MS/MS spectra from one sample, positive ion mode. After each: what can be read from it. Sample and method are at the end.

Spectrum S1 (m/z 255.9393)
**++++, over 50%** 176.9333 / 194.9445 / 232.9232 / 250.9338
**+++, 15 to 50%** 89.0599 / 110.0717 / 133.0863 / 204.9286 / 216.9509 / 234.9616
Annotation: Reads as inorganic or metal-containing ion. Confidence 0.80. RT = 0.2 min

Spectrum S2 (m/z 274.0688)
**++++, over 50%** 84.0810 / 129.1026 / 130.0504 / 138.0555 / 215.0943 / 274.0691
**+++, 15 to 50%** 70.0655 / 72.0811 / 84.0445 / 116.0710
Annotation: Best ion formula, uncertain: C9H17KNO6+. This ion alone may not settle the call. Confidence 0.86. RT = 0.3 min.
Peak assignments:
  274.0691: C9H17KNO6+ (precursor)
  138.0555: C7H8NO2+
  130.0504: C5H8NO3+
  116.0710: C5H10NO2+
  84.0810: C5H10N+
  84.0445: C4H6NO+
  72.0811: C4H10N+
  70.0655: C4H8N+

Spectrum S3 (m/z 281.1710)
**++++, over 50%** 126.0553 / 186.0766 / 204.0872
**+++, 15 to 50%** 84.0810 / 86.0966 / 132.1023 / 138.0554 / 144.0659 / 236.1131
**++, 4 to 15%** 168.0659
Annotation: Best ion formula, uncertain: C11H25N2O6+. Confidence 0.59. RT = 0.3 min.
Structure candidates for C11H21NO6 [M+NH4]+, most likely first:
  CC(=O)NC1C(OC(C)C)OC(CO)C(O)C1O (0.23)
  CCCOC1OC(CO)C(O)C(O)C1NC(C)=O (0.09)
  not listed (0.68)
Peak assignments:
  236.1131: C9H18NO6+
  204.0872: C8H14NO5+
  186.0766: C8H12NO4+
  168.0659: C8H10NO3+
  144.0659: C6H10NO3+
  138.0554: C7H8NO2+
  132.1023: C6H14NO2+
  126.0553: C6H8NO2+
  86.0966: C5H12N+
  84.0810: C5H10N+

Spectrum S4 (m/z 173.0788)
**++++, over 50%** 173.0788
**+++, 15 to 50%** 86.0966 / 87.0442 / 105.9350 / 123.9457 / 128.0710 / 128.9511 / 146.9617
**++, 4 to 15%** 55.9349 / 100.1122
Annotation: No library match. No formula scored well. Low-mass fragments fit 128.0710 C6H10NO2+. RT = 0.4 min

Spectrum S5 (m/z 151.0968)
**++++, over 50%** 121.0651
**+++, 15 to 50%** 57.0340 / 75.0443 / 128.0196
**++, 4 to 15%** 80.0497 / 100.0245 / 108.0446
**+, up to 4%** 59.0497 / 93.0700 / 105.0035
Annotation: Ion C6H15O4+, likely [M+H]+ of C6H14O4; structure open. Some main peaks are unassigned, so the spectrum may be mixed. RT = 0.4 min

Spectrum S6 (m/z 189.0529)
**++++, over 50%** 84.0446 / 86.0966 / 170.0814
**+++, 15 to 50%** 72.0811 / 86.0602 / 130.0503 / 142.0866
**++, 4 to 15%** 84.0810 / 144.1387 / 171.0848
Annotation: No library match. No formula scored well. Low-mass fragments fit 130.0503 C5H8NO3+, 86.0602 C4H8NO+, 84.0810 C5H10N+, 84.0446 C4H6NO+, 72.0811 C4H10N+. Commonly read as 84.0446 (glutamate or glutamine fragment), though other structures fit. RT = 0.4 min

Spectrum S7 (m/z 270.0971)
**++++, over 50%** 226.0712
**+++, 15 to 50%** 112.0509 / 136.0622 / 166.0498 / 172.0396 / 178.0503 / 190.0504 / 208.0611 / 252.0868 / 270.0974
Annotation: Best ion formula, uncertain: C12H16NO6+. Confidence 0.71. RT = 0.4 min.
Peak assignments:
  270.0974: C12H16NO6+ (precursor)
  252.0868: C12H14NO5+
  226.0712: C10H12NO5+
  208.0611: C10H10NO4+
  190.0504: C10H8NO3+
  178.0503: C9H8NO3+
  172.0396: C10H6NO2+
  166.0498: C8H8NO3+

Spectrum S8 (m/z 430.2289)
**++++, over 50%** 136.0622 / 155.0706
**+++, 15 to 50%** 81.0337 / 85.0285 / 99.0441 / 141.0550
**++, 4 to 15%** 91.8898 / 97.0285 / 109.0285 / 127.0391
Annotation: Best ion formula, uncertain: C17H36NO11+. Confidence 0.62. RT = 0.4 min.
Peak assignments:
  155.0706: C8H11O3+
  141.0550: C7H9O3+
  127.0391: C6H7O3+
  109.0285: C6H5O2+
  99.0441: C5H7O2+
  97.0285: C5H5O2+
  85.0285: C4H5O2+
  81.0337: C5H5O+

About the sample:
Sample origin: Homo sapiens
MS platform: Q Exactive
Preparation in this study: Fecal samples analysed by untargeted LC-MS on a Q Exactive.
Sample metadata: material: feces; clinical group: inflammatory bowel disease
Data set: IBD Stool Samples Metabolomics
